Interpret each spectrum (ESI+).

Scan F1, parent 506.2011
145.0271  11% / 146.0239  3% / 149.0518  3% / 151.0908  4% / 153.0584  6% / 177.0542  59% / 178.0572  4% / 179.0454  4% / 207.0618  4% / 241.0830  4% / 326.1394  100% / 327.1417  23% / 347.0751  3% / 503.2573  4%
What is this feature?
Composition C25H32NO10+; not identified further. Observed at 2.4 min.

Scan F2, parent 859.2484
127.0379  9% = C6H7O3+ / 153.0165  10% / 177.0527  14% / 219.0239  9% / 231.0480  8% = C9H11O7+ / 263.0572  15% / 303.0850  100% = C16H15O6+ / 304.0891  14% / 305.0964  9% = C23H13O+ / 345.0934  17% / 431.1311  22% = C22H23O9+ / 465.1394  16% = C22H25O11+ / 533.1284  15% = C25H25O13+ / 551.1393  11% = C25H27O14+
Identity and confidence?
Ion C37H47O23+, likely [M+H]+ of C37H46O23; structure open. Estimated probability 0.90. Observed at 2.4 min.

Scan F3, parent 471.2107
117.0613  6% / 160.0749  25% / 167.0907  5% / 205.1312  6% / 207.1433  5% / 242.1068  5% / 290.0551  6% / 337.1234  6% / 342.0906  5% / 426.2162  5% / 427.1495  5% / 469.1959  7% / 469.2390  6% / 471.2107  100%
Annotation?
No annotation. Observed at 2.4 min.

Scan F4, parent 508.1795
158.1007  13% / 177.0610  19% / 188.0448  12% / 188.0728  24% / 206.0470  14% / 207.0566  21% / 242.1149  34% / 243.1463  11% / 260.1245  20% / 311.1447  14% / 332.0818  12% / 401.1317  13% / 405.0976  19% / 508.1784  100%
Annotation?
Composition C24H30NO11+; not identified further. A better scan would help confirm this. Observed at 2.5 min.

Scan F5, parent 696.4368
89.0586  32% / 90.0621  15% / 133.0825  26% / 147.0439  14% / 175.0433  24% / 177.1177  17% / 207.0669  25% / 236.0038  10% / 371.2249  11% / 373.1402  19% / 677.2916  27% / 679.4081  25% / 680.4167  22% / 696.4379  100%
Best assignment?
Composition C30H66NO16+; not identified further. A better scan would help confirm this. Observed at 2.8 min.

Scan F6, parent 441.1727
100.0531  1% / 109.0962  1% / 135.1164  1% = C10H15+ / 204.0973  1% / 251.0792  1% / 287.0418  2% / 355.1716  5% = C16H28NaO7+ (C3H2O3 lost) / 356.1739  2% / 379.1705  3% = C18H28NaO7+ (CH2O3 lost) / 397.1838  10% = C18H30NaO8+ (CO2 lost) / 398.1890  2% / 423.1611  4% = C19H28NaO9+ (H2O lost) / 439.1518  3% / 441.1730  100% = C19H30NaO10+ (precursor)
What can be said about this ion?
Tentative composition C19H30NaO10+. Estimated probability 0.65. Observed at 2.6 min.

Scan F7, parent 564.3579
133.0849  18% = C6H13O3+ / 145.0305  36% / 177.0546  100% = C10H9O3+ / 177.1125  13% = C8H17O4+ / 178.0584  16% / 182.0820  8% / 207.0272  10% = C10H7O5+ / 265.1687  8% / 266.1819  8% / 313.0661  13% / 433.1070  19% / 547.3317  45% = C24H51O13+ (NH3 lost) / 548.3727  8% / 564.3561  88% = C24H54NO13+ (precursor)
Annotation?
[M+NH4]+ of C24H50O13, probably dodecaethylene glycol, OCCOCCOCCOCCOCCOCCOCCOCCOCCOCCOCCOCCO. A better scan would help confirm this. Estimated probability 0.78. Observed at 2.4 min.
Structure candidates for C24H50O13 [M+NH4]+, most likely first: dodecaethylene glycol, OCCOCCOCCOCCOCCOCCOCCOCCOCCOCCOCCOCCO: 0.78; none of these: 0.22

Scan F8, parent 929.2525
109.0231  10% / 145.0508  10% / 191.0182  9% = C6H7O7+ / 207.0649  29% = C11H11O4+ / 216.9871  10% / 289.0883  32% / 302.0443  11% / 307.1022  12% = C12H19O9+ / 317.0649  100% = C16H13O7+ / 337.1080  9% / 349.1060  10% = C21H17O5+ / 614.2358  9% / 925.2610  10% / 927.4141  13%
What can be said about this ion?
Composition C40H49O25+; not identified further. A better scan would help confirm this. Estimated probability 0.94. Observed at 2.7 min.

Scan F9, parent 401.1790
81.0702  25% = C6H9+ / 95.0915  16% / 105.0178  33% = C3H5O4+ / 135.1154  100% = C10H15+ / 136.1180  12% / 145.0500  31% = C6H9O4+ / 153.1269  48% = C10H17O+ / 165.1277  23% = C11H17O+ / 261.1484  17% = C16H21O3+ (C3H8O6 lost) / 321.1669  18% = C18H25O5+ (CH4O4 lost) / 348.1529  14% / 349.0605  11% / 365.1538  31% / 383.1651  32%
What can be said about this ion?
Tentative composition C19H29O9+. Estimated probability 0.59. Observed at 2.7 min.

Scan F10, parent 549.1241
298.0473  11% = C16H10O6+• / 299.0532  11% = C16H11O6+ / 300.0592  7% / 313.0694  52% = C17H13O6+ / 325.0686  11% = C18H13O6+ / 327.0878  16% / 328.0532  16% / 343.0786  100% = C18H15O7+ / 344.0834  22% / 346.0644  15% / 367.0771  11% / 410.0952  9% / 526.9945  9% / 549.1232  83% = C25H25O14+ (precursor)
Which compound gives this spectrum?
Ion C25H25O14+, likely [M+H]+ of C25H24O14; structure open. A better scan would help confirm this. Estimated probability 0.91. Observed at 2.7 min.

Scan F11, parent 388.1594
85.0143  12% / 85.0281  20% = C4H5O2+ / 105.0174  76% = C3H5O4+ / 109.0278  17% = C6H5O2+ / 127.0371  51% / 128.0424  12% / 129.0174  13% = C5H5O4+ / 145.0490  58% = C6H9O4+ / 159.0271  15% / 177.0376  19% / 231.0483  54% = C9H11O7+ (C8H15NO2 lost) / 249.0601  100% = C9H13O8+ (C8H13NO lost) / 250.0681  14% / 341.0876  15%
Identity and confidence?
Ion C17H26NO9+, likely [M+NH4]+ of C17H22O9; structure open. Estimated probability 0.79. Observed at 2.6 min.
Structure candidates, most likely first: C=CCOC1OC(COC(C)=O)C(OC(C)=O)C(OC(C)=O)C1NC(C)=O as [M+H]+: 0.11; COc1ccc(OC2OC(COC(C)=O)C(O)C(O)C2OC(C)=O)cc1 as [M+NH4]+: 0.06; O=C(O)CC(=O)OCC1OC(OCCc2ccccc2)C(O)C(O)C1O as [M+NH4]+ (in silico): 0.04; Cc1ccc(OC2OC(COC(=O)CC(=O)O)C(O)C(O)C2O)cc1C as [M+NH4]+ (in silico): 0.03; none of these: 0.76

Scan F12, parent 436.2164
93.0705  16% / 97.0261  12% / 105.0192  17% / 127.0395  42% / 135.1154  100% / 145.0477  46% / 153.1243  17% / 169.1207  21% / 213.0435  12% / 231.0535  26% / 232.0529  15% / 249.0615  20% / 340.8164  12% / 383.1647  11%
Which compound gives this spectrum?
Ion C19H34NO10+, likely [M+NH4]+ of C19H30O10; structure open. Observed at 2.6 min.

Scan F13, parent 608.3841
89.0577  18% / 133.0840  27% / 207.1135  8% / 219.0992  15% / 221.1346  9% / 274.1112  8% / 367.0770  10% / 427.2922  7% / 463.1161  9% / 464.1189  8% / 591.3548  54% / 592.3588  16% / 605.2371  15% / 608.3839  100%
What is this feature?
Tentative composition C26H58NO14+. A better scan would help confirm this. Observed at 2.5 min.

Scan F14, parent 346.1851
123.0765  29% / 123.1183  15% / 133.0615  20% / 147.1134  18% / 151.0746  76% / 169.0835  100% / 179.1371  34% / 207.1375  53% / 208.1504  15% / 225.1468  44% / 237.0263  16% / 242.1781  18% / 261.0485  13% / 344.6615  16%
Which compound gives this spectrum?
Tentative composition C16H28NO7+. Much of the strong signal is not assigned to this ion. Observed at 2.6 min.

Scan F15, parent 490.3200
89.0598  26% = C4H9O2+ / 103.0757  36% = C5H11O2+ / 131.0719  7% / 133.0834  32% / 147.1012  11% = C7H15O3+ / 235.1559  7% = C14H21NO2+• / 289.1511  7% / 330.0708  10% / 343.0823  9% / 353.2156  8% / 373.0934  15% / 473.2942  52% = C21H45O11+ (NH3 lost) / 474.2979  11% / 490.3235  100% = C21H48NO11+ (precursor)
What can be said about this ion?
Tentative composition C21H48NO11+. Estimated probability 0.58. Observed at 2.5 min.
Structure candidates for C21H44O11 [M+NH4]+, most likely first: COCCOCCOCCOCCOCCOCCOCCOCCOCCOCCO: 0.38; OCCCOCCOCCOCCOCCOCCOCCOCCOCCOCCO (in silico): 0.04; none of these: 0.58

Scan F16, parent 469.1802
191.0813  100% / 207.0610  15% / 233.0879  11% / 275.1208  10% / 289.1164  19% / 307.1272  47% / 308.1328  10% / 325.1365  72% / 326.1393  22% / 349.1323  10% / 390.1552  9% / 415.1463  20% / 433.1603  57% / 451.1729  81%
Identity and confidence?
Mass differences fit 2 H2O to 433.1603, C6H10O5 to 307.1272, C6H12O6 to 289.1164. Observed at 2.4 min.

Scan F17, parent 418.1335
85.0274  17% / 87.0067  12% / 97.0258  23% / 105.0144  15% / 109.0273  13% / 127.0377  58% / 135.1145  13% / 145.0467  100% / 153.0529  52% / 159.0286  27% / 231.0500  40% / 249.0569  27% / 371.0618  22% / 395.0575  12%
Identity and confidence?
Tentative composition C17H24NO11+. A better scan would help confirm this. Much of the strong signal is not assigned to this ion. Observed at 2.5 min.

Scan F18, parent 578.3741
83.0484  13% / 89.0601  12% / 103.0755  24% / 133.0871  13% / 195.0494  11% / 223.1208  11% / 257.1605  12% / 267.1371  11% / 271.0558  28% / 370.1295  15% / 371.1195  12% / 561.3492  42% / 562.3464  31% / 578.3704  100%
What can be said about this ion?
Composition C25H56NO13+; not identified further. A better scan would help confirm this. Observed at 2.8 min.

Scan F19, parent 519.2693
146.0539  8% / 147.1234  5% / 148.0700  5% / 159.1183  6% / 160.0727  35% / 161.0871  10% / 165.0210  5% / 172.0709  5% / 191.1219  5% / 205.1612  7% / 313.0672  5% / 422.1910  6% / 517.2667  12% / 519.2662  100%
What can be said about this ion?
Tentative composition C27H39N2O8+. A better scan would help confirm this. Observed at 2.6 min.

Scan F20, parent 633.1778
129.0534  8% = C6H9O3+ / 153.0176  8% = C7H5O4+ / 177.0516  5% = C8H10NaO3+ / 303.0866  20% = C16H15O6+ / 304.0899  7% / 331.0962  5% = C21H15O4+ / 377.0535  9% / 395.0656  9% / 476.1144  34% / 477.1194  7% / 630.1711  27% / 630.6756  13% / 631.1714  10% / 633.1775  100%
Identity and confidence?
[M+Na]+ of C28H34O15; probably COc1cc(C2CC(=O)c3c(O)cc(OC4OC(CO)C(O)C(O)C4OC4OC(C)C(O)C(O)C4O)cc3O2)ccc1O or a near isomer. Estimated probability 0.81. Observed at 2.8 min.
Structure candidates for C28H34O15 [M+Na]+, most likely first: Hesperidin, COc1ccc(C2CC(=O)c3c(O)cc(OC4OC(COC5OC(C)C(O)C(O)C5O)C(O)C(O)C4O)cc3O2)cc1O: 0.30; Neohesperidin, COc1ccc(C2CC(=O)c3c(O)cc(OC4OC(CO)C(O)C(O)C4OC4OC(C)C(O)C(O)C4O)cc3O2)cc1O: 0.09; Clematin, COc1cc(C2CC(=O)c3c(O)cc(OC4OC(COC5OC(C)C(O)C(O)C5O)C(O)C(O)C4O)cc3O2)ccc1O: 0.07; COc1cc(C2CC(=O)c3c(O)cc(OC4OC(CO)C(O)C(O)C4OC4OC(C)C(O)C(O)C4O)cc3O2)ccc1O: 0.05; COc1ccc(C=CC(=O)c2c(O)cc(OC3OC(CO)C(O)C(O)C3OC3OC(C)C(O)C(O)C3O)cc2O)cc1O: 0.04; none of these: 0.45

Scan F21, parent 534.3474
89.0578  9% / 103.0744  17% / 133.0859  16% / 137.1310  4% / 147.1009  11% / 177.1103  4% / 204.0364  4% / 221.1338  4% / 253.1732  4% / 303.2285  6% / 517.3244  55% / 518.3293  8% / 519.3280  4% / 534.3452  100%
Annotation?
Tentative composition C23H52NO12+. A better scan would help confirm this. Observed at 2.7 min.

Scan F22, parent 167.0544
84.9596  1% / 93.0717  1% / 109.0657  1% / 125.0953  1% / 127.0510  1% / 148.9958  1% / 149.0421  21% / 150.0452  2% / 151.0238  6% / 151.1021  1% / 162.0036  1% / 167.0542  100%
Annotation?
Tentative composition C5H11O6+. A better scan would help confirm this. Observed at 2.4 min.

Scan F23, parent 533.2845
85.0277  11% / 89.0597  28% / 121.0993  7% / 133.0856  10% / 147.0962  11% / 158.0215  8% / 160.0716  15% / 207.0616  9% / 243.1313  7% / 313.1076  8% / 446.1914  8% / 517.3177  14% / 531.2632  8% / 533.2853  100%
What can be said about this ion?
Fragments with one fitting formula: 133.0856 C6H13O3+, 89.0597 C4H9O2+, 85.0277 C4H5O2+. Commonly read as 133.0856 (polyethylene glycol unit), 89.0597 (polyethylene glycol unit), though other structures fit. Observed at 2.7 min.

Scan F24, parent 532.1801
167.0699  26% = C9H11O3+ / 201.0508  48% / 202.0580  11% / 213.0524  16% / 238.2409  9% / 263.0668  10% / 265.0482  11% = C16H9O4+ / 335.0881  25% / 355.1215  13% = C13H23O11+ (C13H7N lost) / 367.1176  100% = C21H19O6+ (C5H11NO5 lost) / 368.1083  26% = C17H20O9+• / 385.1286  57% = C21H21O7+ (C5H9NO4 lost) / 386.1315  10% / 387.1363  10%
Which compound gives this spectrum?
Tentative composition C26H30NO11+. A better scan would help confirm this. Estimated probability 0.83. Observed at 2.9 min.

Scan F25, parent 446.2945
81.0388  8% / 89.0581  22% / 103.0767  39% / 109.0248  9% / 133.0838  9% / 177.1118  10% = C8H17O4+ / 207.0644  8% = C11H11O4+ / 228.0215  8% / 235.1526  19% = C11H23O5+ / 265.1574  12% / 341.2144  10% = C15H33O8+ (C4H11NO2 lost) / 429.2693  100% = C19H41O10+ (NH3 lost) / 430.2741  20% / 446.2942  96% = C19H44NO10+ (precursor)
Best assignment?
[M+NH4]+ of C19H40O10, probably nonaethylene glycol monomethyl ether, COCCOCCOCCOCCOCCOCCOCCOCCOCCO. Estimated probability 0.71. Observed at 2.4 min.
Structure candidates for C19H40O10 [M+NH4]+, most likely first: nonaethylene glycol monomethyl ether, COCCOCCOCCOCCOCCOCCOCCOCCOCCO: 0.71; none of these: 0.29

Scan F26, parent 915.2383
127.0384  13% = C6H7O3+ / 145.0475  13% / 247.9300  14% / 271.0791  13% = C12H15O7+ / 289.0907  18% = C12H17O8+ / 303.0494  100% = C15H11O7+ / 304.0508  18% / 307.1038  14% / 321.9286  7% / 565.9650  8% / 677.9787  11% = C22H14O25+• / 753.1852  24% = C33H37O20+ (C6H10O5 lost) / 754.1771  8% / 789.9911  7%
Which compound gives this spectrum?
Ion C39H47O25+, likely [M+H]+ of C39H46O25; structure open. Estimated probability 0.70. Observed at 2.4 min.

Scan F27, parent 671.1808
145.0493  3% / 259.1152  3% / 289.0326  3% / 316.0853  3% / 317.0366  2% / 331.0425  3% / 332.0519  24% = C16H12O8+• / 347.0762  100% = C17H15O8+ / 348.0796  23% / 349.0763  4% = C13H17O11+ / 446.1847  2% / 509.1322  7% / 639.1977  2% / 669.3329  3%
Annotation?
Ion C29H35O18+, likely [M+H]+ of C29H34O18; structure open. Likely class: Flavonoids. Estimated probability 0.94. Observed at 2.3 min.
Structure candidates for C29H34O18 [M+H]+, most likely first: COc1cc(-c2oc3cc(O)c(OC)c(O)c3c(=O)c2OC2OC(COC3OC(CO)C(O)C(O)C3O)C(O)C(O)C2O)ccc1O: 0.08; Limocitrin 3-O-sophoroside, COc1cc(-c2oc3c(OC)c(O)cc(O)c3c(=O)c2OC2OC(CO)C(O)C(O)C2OC2OC(CO)C(O)C(O)C2O)ccc1O: 0.03; COc1cc(-c2oc3c(OC)c(O)cc(O)c3c(=O)c2OC2OC(COC3OC(CO)C(O)C(O)C3O)C(O)C(O)C2O)ccc1O (in silico): 0.03; none of these: 0.86

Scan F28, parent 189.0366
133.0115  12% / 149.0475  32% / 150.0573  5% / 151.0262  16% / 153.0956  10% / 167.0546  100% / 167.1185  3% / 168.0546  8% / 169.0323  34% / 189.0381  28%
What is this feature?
Likely siloxane background ion. Estimated probability 0.95. Observed at 2.4 min.

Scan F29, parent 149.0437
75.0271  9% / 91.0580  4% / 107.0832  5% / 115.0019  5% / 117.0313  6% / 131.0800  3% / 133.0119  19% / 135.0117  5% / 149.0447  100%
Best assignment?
Tentative composition C5H9O5+. Observed at 2.4 min.

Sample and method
Sample origin: Citrus sinensis
MS platform: maXis 4G
This injection: material: leaf; extract: ethanol (100%)
Study: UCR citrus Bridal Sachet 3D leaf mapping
